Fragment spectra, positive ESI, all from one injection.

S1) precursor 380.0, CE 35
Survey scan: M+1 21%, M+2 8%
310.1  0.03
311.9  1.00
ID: Reads as inorganic or metal-containing ion. A better scan would help confirm this. Confidence 0.78. tR 1808 s.

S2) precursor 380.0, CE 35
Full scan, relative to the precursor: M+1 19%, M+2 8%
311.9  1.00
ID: Reads as inorganic or metal-containing ion. Confidence 0.80. tR 1816 s.

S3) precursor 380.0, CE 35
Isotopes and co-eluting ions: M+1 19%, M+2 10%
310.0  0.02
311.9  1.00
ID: Reads as inorganic or metal-containing ion. A better scan would help confirm this. Confidence 0.78. tR 1818 s.

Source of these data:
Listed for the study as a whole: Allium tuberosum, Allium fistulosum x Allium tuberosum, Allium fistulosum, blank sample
Acquired on: LTQ-FT (Thermo Fisher Scientific)
Sample metadata: cultivar: Kinumidori; organism: Allium tuberosum; tissue: leaf
Dataset: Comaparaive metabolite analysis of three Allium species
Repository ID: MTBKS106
